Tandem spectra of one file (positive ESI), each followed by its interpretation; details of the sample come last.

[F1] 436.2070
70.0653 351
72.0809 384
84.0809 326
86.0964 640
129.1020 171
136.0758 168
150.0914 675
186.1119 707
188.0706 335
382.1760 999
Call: Ion formula probably C21H30N3O7+. Another ion of the same compound would help confirm this. Estimated probability 0.74. It comes off at 2.4 min.
Peaks:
382.1760: C21H24N3O4+ (3 H2O lost)
188.0706: C11H10NO2+
186.1119: C9H16NO3+
150.0914: C9H12NO+
136.0758: C8H10NO+
129.1020: C6H13N2O+
86.0964: C5H12N+
84.0809: C5H10N+
72.0809: C4H10N+
70.0653: C4H8N+

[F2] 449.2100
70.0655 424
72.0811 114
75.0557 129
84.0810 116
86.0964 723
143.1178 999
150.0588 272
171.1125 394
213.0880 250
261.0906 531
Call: Low-mass fragments fit 143.1178 C7H15N2O+, 86.0964 C5H12N+, 84.0810 C5H10N+, 75.0557 C2H7N2O+, 72.0811 C4H10N+, 70.0655 C4H8N+. Tentative formulas, best first: C23H33N2O5S+, score 0.24. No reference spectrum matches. It comes off at 2.5 min.

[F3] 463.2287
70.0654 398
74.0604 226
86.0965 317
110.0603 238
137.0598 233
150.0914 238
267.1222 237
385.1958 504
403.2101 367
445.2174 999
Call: Ion formula probably C20H35N2O10+. Estimated probability 0.69. It comes off at 2.7 min.
Peaks:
445.2174: C20H33N2O9+ (H2O lost)
385.1958: C18H29N2O7+ (C2H6O3 lost)
267.1222: C14H19O5+
150.0914: C9H12NO+
137.0598: C8H9O2+
110.0603: C6H8NO+
86.0965: C5H12N+
74.0604: C3H8NO+
70.0654: C4H8N+

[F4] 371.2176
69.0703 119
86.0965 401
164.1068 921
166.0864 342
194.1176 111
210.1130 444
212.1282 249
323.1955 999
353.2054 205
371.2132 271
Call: Ion formula probably C18H31N2O6+. Estimated probability 0.59. It comes off at 3.1 min.
Peaks:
371.2132: C18H31N2O6+ precursor
353.2054: C18H29N2O5+ (H2O lost)
323.1955: C17H27N2O4+ (CH4O2 lost)
212.1282: C11H18NO3+
210.1130: C11H16NO3+
194.1176: C11H16NO2+
166.0864: C9H12NO2+
164.1068: C10H14NO+
86.0965: C5H12N+
69.0703: C5H9+

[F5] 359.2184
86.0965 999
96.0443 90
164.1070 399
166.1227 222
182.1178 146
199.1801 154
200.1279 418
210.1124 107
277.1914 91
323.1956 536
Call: Low-mass fragments fit 166.1227 C10H16NO+, 164.1070 C10H14NO+, 96.0443 C5H6NO+, 86.0965 C5H12N+. Tentative formulas, best first: C17H31N2O6+, score 0.10. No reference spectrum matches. It comes off at 3.1 min.

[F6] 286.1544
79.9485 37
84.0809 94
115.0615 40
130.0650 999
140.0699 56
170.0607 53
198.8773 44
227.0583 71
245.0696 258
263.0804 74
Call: Ion formula probably C16H20N3O2+. Estimated probability 0.86. It comes off at 3.2 min.
Peaks:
170.0607: C11H8NO+
140.0699: C7H10NO2+
130.0650: C9H8N+
84.0809: C5H10N+

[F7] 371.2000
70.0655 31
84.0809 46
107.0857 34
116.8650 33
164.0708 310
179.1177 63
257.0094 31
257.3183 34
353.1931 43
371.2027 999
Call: Low-mass fragments fit 107.0857 C8H11+, 84.0809 C5H10N+, 70.0655 C4H8N+. Tentative formulas, best first: C14H31N2O9+, score 0.31. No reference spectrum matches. It comes off at 3.3 min.

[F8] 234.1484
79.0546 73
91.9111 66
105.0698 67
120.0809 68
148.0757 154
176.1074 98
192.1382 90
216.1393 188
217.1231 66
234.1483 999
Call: Composition C14H20NO2+; not identified further. Estimated probability 0.98. It comes off at 3.3 min.
Peaks:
234.1483: C14H20NO2+ precursor
217.1231: C14H17O2+ (NH3 lost)
192.1382: C12H18NO+ (C2H2O lost)
176.1074: C11H14NO+ (C3H6O lost)
148.0757: C9H10NO+ (C5H10O lost)
120.0809: C8H10N+
105.0698: C8H9+
79.0546: C6H7+

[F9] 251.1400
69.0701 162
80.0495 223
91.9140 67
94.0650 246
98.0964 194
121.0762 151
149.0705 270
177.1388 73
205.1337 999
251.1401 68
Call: C13H19N2O3+; most likely C13H18N2O3 as [M+H]+. No structure assigned. Estimated probability 0.71. It comes off at 3.3 min.
Peaks:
251.1401: C13H19N2O3+ precursor
205.1337: C12H17N2O+ (CH2O2 lost)
177.1388: C11H17N2+ (C2H2O3 lost)
149.0705: C8H9N2O+
121.0762: C7H9N2+
98.0964: C6H12N+
94.0650: C6H8N+
80.0495: C5H6N+
69.0701: C5H9+

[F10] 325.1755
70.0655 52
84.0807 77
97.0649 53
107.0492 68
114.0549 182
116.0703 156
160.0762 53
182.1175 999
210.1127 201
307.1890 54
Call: Ion formula probably C16H25N2O5+. This spectrum alone may not be enough to confirm it. Estimated probability 0.68. It comes off at 3.5 min.
Peaks:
210.1127: C11H16NO3+
182.1175: C10H16NO2+
160.0762: C10H10NO+
116.0703: C5H10NO2+
114.0549: C5H8NO2+
107.0492: C7H7O+
97.0649: C6H9O+
84.0807: C5H10N+
70.0655: C4H8N+

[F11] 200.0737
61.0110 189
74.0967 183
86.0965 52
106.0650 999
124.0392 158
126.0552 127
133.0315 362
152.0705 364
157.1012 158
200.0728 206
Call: Ion formula probably C9H14NO2S+. Estimated probability 0.83. It comes off at 3.6 min.
Peaks:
200.0728: C9H14NO2S+ precursor
152.0705: C8H10NO2+ (CH4S lost)
133.0315: C5H9O2S+ (C4H5N lost)
126.0552: C6H8NO2+ (C3H6S lost)
124.0392: C6H6NO2+ (C3H8S lost)
106.0650: C7H8N+ (C2H6O2S lost)
86.0965: C5H12N+
61.0110: C2H5S+
Candidates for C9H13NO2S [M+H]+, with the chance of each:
0.10 4-methylsulfanyl-2-pyrrol-1-ylbutanoic acid, CSCCC(C(=O)O)n1cccc1
0.90 other

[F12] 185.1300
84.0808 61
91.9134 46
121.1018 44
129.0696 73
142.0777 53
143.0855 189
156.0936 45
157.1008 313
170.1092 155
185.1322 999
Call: Low-mass fragments fit 121.1018 C9H13+, 84.0808 C5H10N+. No formula scored well. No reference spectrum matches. It comes off at 3.6 min.

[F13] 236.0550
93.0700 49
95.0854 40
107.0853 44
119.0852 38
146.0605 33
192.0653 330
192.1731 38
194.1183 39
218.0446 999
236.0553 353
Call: C11H10NO5+; most likely C11H9NO5 as [M+H]+. No structure assigned. Estimated probability 0.83. It comes off at 3.8 min.
Peaks:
236.0553: C11H10NO5+ precursor
218.0446: C11H8NO4+ (H2O lost)
192.0653: C10H10NO3+ (CO2 lost)

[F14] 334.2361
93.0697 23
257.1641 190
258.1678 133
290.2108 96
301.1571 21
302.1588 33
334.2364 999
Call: Ion formula probably C20H32NO3+. A better scan would help confirm this. It comes off at 3.9 min.

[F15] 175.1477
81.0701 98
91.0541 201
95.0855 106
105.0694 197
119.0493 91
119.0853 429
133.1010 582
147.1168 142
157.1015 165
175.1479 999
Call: Composition C13H19+; not identified further. A better scan would help confirm this. Estimated probability 0.98. It comes off at 3.9 min.
Peaks:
175.1479: C13H19+ precursor
147.1168: C11H15+ (C2H4 lost)
133.1010: C10H13+ (C3H6 lost)
119.0853: C9H11+ (C4H8 lost)
105.0694: C8H9+ (C5H10 lost)
95.0855: C7H11+ (C6H8 lost)
91.0541: C7H7+ (C6H12 lost)
81.0701: C6H9+ (C7H10 lost)
Candidates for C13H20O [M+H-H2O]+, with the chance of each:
0.11 2,5,5-trimethyl-1,3,6,7-tetrahydronaphthalen-2-ol, CC1(O)CC=C2C(=CCCC2(C)C)C1
0.03 CC1=CC2=CC(O)CC(C)(C)C2CC1 (in silico)
0.86 other

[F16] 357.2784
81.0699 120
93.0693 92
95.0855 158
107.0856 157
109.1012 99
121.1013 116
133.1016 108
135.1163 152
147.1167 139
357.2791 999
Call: Composition C24H37O2+; not identified further. Class: Steroids and steroid derivatives. Estimated probability 0.97. It comes off at 6.0 min.
Peaks:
357.2791: C24H37O2+ precursor
147.1167: C11H15+
135.1163: C10H15+
133.1016: C10H13+
121.1013: C9H13+
109.1012: C8H13+
107.0856: C8H11+
95.0855: C7H11+
93.0693: C7H9+
81.0699: C6H9+
Candidates, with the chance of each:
0.10 CC(CCC(=O)O)C1CCC2C3C(O)CC4C=CCCC4(C)C3CCC12C as [M+H-H2O]+
0.06 CC(CCC(=O)O)C1CCC2C3CCC4CC(O)CCC4(C)C3C(O)CC12C as [M+H-2H2O]+
0.04 Deoxycholic acid, CC(CCC(=O)O)C1CCC2C3CCC4CC(O)CCC4(C)C3CC(O)C12C as [M+H-2H2O]+
0.80 other

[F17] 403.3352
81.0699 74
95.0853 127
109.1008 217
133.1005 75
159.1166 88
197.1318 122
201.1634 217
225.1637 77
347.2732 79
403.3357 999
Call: Ion formula probably C30H43+. Estimated probability 0.75. It comes off at 7.3 min.
Peaks:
403.3357: C30H43+ precursor
347.2732: C26H35+ (C4H8 lost)
225.1637: C17H21+
201.1634: C15H21+
197.1318: C15H17+
159.1166: C12H15+
133.1005: C10H13+
109.1008: C8H13+
95.0853: C7H11+
81.0699: C6H9+

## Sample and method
Source: Mus musculus
MS platform: Q Exactive
Extract: methanol-water (1:1)
Method: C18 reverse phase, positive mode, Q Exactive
Material: stool
Treatment: MV
Sleep: ad libitum
Time: necropsy
Latitude and longitude as deposited: 42.06 N, 87.67 W
Strain: C57BL/6N
Study: ONR Primary - Stool
Repository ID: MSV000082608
